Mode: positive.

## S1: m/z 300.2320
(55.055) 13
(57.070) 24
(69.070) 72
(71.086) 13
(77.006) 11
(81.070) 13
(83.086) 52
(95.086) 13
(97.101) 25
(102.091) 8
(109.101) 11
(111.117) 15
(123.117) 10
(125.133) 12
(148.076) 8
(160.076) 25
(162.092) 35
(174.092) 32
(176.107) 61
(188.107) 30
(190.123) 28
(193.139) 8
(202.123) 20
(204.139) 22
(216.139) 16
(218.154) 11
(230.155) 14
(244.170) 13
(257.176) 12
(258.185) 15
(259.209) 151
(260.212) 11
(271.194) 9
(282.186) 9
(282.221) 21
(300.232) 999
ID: Mass differences fit H2O to 282.221, C3H6 to 258.185. Main product ions: 176.107 C11H14NO+, 162.092 C10H12NO+, 83.086 C6H11+, 69.070 C5H9+. Ion formula probably C20H30NO+. Elutes at 4.5 min.

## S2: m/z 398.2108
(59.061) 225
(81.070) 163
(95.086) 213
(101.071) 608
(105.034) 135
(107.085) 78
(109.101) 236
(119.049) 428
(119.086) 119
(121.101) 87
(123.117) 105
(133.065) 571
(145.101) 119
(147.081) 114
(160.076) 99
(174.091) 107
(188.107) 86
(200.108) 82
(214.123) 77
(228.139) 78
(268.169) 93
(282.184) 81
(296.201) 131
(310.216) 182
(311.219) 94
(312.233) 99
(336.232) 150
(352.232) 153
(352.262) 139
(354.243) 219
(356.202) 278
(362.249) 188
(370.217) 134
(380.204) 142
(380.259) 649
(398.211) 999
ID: Mass differences fit CO to 370.217, C2H2O to 356.202. Ion formula probably C25H29NNaO2+. This ion alone may not settle the call. Elutes at 4.5 min.

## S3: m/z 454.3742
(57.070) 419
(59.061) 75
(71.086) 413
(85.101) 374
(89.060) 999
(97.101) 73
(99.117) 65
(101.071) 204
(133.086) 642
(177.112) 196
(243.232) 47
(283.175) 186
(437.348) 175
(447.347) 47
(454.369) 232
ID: Mass differences fit NH3 to 437.348. Peaks explained: 177.112 C8H17O4+, 133.086 C6H13O3+, 89.060 C4H9O2+, 85.101 C6H13+, 71.086 C5H11+, 57.070 C4H9+. Tentatively CCCCCCCCCCCOCCOCCOCCOCCOCCOCCO or a related isomer (C23H48O7, [M+NH4]+). Likely class: Organooxygen compounds. Elutes at 4.5 min.
Candidates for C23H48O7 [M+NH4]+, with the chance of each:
- CCCCCCCCCCCOCCOCCOCCOCCOCCOCCO, p=0.66
- not listed, p=0.34

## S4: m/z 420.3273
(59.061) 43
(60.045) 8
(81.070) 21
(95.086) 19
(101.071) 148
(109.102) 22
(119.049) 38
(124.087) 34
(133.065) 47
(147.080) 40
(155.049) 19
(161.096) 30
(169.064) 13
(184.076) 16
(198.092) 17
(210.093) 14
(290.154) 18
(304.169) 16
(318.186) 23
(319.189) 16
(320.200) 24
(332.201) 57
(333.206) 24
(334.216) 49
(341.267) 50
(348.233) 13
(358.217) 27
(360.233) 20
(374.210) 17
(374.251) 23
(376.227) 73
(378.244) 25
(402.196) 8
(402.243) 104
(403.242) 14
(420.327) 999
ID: Fragments with one fitting formula: 109.102 C8H13+, 101.071 C4H9N2O+, 95.086 C7H11+, 81.070 C6H9+, 60.045 C2H6NO+, 59.061 C2H7N2+. Elutes at 4.5 min.

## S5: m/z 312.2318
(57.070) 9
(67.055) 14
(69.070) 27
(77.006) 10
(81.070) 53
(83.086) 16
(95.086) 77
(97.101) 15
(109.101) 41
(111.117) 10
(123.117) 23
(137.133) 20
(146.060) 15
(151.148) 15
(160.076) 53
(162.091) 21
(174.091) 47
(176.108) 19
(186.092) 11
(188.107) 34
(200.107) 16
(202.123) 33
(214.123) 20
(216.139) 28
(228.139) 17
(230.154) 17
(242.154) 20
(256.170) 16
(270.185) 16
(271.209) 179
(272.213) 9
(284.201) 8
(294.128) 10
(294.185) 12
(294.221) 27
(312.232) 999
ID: Mass differences fit H2O to 294.221. Fragments: 95.086 C7H11+, 81.070 C6H9+. Ion formula probably C21H30NO+. Elutes at 4.5 min.

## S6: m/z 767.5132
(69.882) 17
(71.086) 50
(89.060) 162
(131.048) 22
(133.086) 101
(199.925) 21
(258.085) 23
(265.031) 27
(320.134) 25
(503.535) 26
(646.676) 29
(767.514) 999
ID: C37H76NaO14+; most likely C37H76O14 as [M+Na]+. No structure assigned. Likely class: Organooxygen compounds. This ion alone may not settle the call. Elutes at 4.6 min.

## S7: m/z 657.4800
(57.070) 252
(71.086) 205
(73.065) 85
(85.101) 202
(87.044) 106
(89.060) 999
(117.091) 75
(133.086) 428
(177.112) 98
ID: Peaks explained: 133.086 C6H13O3+, 89.060 C4H9O2+, 57.070 C4H9+. Tentatively CCCCCCCCCCCOCCOCCOCCOCCOCCOCCOCCOCCOCCOCCOCCO or a related isomer (C33H68O12, [M+H]+). Likely class: Organooxygen compounds. Elutes at 4.6 min.
Candidates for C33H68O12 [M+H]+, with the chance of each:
- CCCCCCCCCCCOCCOCCOCCOCCOCCOCCOCCOCCOCCOCCOCCO, p=0.64
- not listed, p=0.36

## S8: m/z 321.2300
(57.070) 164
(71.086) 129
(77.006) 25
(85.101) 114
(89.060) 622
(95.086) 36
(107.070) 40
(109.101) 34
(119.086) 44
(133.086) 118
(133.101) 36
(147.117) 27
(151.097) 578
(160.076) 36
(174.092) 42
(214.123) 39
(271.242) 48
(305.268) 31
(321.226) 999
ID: Fragments with one fitting formula: 133.101 C10H13+, 119.086 C9H11+, 107.070 C4H11O3+, 95.086 C7H11+, 89.060 C4H9O2+, 85.101 C6H13+, 71.086 C5H11+, 57.070 C4H9+. Elutes at 4.7 min.

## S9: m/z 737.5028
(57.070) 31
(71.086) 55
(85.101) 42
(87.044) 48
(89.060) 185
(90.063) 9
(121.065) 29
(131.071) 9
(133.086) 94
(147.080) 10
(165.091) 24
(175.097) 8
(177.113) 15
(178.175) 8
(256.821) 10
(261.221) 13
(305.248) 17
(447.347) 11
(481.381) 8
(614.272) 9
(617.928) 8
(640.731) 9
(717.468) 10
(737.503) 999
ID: C36H74NaO13+; most likely C36H74O13 as [M+Na]+. No structure assigned. Likely class: Organooxygen compounds. This ion alone may not settle the call. Elutes at 4.9 min.

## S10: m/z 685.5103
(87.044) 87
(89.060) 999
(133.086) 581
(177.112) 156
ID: Ion formula probably C35H73O12+. This ion alone may not settle the call. Elutes at 5.0 min.

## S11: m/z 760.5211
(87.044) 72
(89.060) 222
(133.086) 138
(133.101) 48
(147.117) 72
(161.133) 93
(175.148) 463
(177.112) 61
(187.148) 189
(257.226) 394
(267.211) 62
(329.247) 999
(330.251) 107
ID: Fragments with one fitting formula: 161.133 C12H17+, 147.117 C11H15+, 89.060 C4H9O2+, 87.044 C4H7O2+. Elutes at 5.1 min.

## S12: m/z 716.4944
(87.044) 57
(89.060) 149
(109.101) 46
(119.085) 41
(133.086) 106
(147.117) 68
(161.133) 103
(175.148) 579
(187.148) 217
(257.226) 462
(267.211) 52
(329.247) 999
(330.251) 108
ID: Peaks explained: 329.247 C22H33O2+, 175.148 C13H19+. C38H70NO11+; most likely C38H66O11 as [M+NH4]+. No structure assigned. Elutes at 5.1 min.
Candidates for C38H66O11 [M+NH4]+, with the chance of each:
- CC(C)C1=CC2=CCC3C(C)(C(=O)OCCOCCOCCOCCOCCOCCOCCOCCOCCO)CCCC3(C)C2CC1 (in silico), p=0.17
- not listed, p=0.83

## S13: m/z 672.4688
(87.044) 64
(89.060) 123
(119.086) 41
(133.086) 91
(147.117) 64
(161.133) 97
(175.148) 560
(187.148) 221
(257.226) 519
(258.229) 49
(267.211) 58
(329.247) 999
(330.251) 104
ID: Peaks explained: 329.247 C22H33O2+, 257.226 C19H29+, 175.148 C13H19+. C36H66NO10+; most likely C36H62O10 as [M+NH4]+. No structure assigned. Elutes at 5.1 min.

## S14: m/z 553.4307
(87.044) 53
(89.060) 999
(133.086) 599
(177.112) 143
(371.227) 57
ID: Fragments: 133.086 C6H13O3+, 89.060 C4H9O2+. C29H61O9+; most likely C29H60O9 as [M+H]+. No structure assigned. Elutes at 5.1 min.
Candidates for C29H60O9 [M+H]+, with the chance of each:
- CCCCCCCCCCCC(C)OCCOCCOCCOCCOCCOCCOCCOCCO, p=0.14
- CCCCCCCCCCCCCOCCOCCOCCOCCOCCOCCOCCOCCO, p=0.11
- not listed, p=0.75

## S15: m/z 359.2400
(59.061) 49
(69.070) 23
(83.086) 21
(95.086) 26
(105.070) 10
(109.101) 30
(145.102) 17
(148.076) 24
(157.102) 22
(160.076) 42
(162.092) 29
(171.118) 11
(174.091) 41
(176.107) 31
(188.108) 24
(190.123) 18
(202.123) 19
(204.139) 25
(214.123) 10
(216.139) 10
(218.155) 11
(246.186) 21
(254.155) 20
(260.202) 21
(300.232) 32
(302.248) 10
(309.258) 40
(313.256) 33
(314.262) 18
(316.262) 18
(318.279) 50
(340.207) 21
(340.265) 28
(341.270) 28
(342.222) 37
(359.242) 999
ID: Fragments with one fitting formula: 157.102 C12H13+, 145.102 C11H13+, 109.101 C8H13+, 105.070 C8H9+, 95.086 C7H11+, 83.086 C6H11+, 69.070 C5H9+, 59.061 C2H7N2+. Elutes at 5.2 min.

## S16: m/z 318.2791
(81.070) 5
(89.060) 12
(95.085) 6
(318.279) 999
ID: Ion formula probably C21H36NO+. This scan alone may not settle the call. Elutes at 5.2 min.

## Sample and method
Source given for the study: environmental samples
MS platform: Q Exactive
Preparation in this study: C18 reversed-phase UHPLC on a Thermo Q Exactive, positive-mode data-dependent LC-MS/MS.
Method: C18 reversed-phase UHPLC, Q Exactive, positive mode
Study: EMP 500 Metabolomics
